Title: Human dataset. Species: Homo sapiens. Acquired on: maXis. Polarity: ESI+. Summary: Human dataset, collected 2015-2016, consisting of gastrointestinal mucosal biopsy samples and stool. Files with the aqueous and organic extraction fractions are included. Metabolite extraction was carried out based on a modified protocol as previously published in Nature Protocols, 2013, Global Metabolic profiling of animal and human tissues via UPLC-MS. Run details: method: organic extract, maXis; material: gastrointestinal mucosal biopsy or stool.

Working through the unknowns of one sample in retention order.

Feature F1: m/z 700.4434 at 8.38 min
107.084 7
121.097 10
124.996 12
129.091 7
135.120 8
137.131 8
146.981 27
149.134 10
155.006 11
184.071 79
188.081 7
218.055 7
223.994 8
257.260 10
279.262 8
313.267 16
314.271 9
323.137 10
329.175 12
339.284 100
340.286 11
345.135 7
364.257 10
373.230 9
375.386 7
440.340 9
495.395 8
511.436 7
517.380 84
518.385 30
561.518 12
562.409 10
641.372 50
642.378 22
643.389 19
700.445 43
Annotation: Precursor loses C3H9N to 641.372. Low-mass fragments fit 129.091 C7H13O2+. No formula scored well. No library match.

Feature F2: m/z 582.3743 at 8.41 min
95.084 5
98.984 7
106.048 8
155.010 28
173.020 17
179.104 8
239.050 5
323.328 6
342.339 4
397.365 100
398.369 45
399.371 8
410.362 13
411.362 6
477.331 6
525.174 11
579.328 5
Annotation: Tentatively the lipid LPS 22:0 (C28H56NO9P, [M+H]+). Confidence 0.66.

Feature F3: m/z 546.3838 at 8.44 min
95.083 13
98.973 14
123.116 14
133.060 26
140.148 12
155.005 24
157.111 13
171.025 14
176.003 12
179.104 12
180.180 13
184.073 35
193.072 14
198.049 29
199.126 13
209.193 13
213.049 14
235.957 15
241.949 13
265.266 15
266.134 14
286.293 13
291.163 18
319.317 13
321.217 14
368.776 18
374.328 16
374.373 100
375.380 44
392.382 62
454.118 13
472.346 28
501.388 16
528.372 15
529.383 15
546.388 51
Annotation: Precursor loses H2O to 528.372. Low-mass fragments fit 123.116 C9H15+. No formula scored well. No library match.

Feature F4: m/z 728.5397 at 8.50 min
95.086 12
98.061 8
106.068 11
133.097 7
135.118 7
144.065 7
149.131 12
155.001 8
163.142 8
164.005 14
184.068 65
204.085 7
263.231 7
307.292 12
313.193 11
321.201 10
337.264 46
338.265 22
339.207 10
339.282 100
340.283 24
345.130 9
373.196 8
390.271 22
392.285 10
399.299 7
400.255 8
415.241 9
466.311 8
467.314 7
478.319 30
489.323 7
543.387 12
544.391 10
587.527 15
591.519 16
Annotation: Low-mass fragments fit 144.065 C6H10NO3+, 95.086 C7H11+. No formula scored well. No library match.

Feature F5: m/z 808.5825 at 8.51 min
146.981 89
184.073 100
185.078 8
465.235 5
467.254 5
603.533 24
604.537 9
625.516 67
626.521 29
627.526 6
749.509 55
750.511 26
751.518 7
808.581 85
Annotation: Precursor loses C3H9N to 749.509. Ion formula probably C44H84NNaO8P+. A better scan would help confirm this. Confidence 0.74.

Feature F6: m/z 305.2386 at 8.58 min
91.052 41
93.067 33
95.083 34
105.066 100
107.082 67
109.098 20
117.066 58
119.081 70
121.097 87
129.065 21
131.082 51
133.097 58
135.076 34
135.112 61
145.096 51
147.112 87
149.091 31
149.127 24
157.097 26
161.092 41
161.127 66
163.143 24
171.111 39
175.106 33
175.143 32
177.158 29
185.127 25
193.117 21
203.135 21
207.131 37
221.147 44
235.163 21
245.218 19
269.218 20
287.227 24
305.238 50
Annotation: Precursor loses H2O to 287.227, 2 H2O to 269.218, C2H4O2 to 245.218. No formula scored well. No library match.

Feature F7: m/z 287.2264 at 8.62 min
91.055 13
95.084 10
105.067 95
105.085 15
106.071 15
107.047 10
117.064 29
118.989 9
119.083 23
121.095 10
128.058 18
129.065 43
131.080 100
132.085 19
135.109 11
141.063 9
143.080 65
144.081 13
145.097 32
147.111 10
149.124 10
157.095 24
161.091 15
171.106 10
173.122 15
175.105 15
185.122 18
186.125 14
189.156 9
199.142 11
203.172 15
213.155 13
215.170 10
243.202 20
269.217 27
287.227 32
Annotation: No formula scored well. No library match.

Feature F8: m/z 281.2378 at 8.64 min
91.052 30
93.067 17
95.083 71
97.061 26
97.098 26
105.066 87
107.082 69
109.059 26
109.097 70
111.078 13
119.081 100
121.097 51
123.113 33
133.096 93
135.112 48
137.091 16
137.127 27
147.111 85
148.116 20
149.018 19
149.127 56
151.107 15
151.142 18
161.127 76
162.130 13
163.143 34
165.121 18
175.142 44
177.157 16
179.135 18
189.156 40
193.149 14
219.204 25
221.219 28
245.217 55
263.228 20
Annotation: Precursor loses H2O to 263.228, 2 H2O to 245.217. No formula scored well. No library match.

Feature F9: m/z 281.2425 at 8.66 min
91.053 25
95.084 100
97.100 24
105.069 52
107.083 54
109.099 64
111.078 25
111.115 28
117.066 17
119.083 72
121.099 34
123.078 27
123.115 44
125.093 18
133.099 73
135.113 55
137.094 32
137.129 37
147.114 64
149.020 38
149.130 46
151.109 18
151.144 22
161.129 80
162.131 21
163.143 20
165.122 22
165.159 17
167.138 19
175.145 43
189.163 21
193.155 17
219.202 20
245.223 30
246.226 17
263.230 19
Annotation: Precursor loses 2 H2O to 245.223. No formula scored well. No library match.

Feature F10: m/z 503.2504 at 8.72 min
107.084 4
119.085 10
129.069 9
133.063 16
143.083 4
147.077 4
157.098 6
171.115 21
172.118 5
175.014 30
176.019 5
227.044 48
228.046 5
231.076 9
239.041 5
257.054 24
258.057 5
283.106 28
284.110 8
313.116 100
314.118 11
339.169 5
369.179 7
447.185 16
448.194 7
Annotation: Precursor loses C4H8 to 447.185. Ion formula probably C28H40O6P+. Confidence 0.52.

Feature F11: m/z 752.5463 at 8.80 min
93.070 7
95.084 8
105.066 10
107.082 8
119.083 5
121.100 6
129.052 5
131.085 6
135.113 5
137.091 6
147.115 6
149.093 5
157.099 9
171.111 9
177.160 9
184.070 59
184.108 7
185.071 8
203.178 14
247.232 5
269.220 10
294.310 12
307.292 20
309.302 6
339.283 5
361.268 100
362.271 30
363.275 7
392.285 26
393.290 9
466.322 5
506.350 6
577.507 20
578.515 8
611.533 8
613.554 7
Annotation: Low-mass fragments fit 131.085 C10H11+, 121.100 C9H13+, 93.070 C7H9+. No formula scored well. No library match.

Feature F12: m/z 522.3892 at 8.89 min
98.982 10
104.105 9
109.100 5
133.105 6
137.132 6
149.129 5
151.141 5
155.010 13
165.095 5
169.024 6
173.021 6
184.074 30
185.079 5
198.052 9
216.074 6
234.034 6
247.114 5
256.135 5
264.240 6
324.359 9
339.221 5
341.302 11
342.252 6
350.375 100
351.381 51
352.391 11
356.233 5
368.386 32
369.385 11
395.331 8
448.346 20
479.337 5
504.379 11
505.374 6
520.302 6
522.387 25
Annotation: Precursor loses H2O to 504.379. Probably LPE O-22:1, C27H56NO6P, as [M+H]+. Confidence 0.82.

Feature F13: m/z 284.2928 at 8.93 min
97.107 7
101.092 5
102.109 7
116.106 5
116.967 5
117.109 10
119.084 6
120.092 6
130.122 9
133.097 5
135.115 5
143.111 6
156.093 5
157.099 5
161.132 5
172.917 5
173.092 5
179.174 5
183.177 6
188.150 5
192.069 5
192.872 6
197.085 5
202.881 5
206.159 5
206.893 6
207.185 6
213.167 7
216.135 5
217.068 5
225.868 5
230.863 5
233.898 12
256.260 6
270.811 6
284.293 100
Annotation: Precursor loses C2H4 to 256.260. Ion formula probably C18H38NO+. A better scan would help confirm this.

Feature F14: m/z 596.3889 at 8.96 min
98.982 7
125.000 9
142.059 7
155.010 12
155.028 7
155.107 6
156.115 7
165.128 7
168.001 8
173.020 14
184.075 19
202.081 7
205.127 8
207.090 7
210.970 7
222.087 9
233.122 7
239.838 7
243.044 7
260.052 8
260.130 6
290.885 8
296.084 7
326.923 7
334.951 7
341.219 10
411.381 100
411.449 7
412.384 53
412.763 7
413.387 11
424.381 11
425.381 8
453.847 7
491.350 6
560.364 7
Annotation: Tentatively the lipid PS O-23:0 (C29H58NO9P, [M+H]+). Confidence 0.59.

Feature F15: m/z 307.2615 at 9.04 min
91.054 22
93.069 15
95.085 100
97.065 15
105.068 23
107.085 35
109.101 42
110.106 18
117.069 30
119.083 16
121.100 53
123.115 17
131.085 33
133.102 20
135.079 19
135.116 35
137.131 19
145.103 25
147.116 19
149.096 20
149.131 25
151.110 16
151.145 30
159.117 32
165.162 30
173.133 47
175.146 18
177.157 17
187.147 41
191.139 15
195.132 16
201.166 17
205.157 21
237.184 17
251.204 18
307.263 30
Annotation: Tentatively the lipid FA 20:3 (C20H34O2, [M+H]+). Confidence 0.56.

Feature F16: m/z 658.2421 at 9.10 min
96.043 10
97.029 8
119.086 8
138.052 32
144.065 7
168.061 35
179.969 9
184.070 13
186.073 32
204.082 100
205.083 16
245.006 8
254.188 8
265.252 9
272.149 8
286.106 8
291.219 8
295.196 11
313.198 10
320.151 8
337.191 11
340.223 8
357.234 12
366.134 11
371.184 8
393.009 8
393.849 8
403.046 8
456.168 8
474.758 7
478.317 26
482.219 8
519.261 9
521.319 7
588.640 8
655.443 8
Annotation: Low-mass fragments fit 144.065 C6H10NO3+, 97.029 C5H5O2+. No formula scored well. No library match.
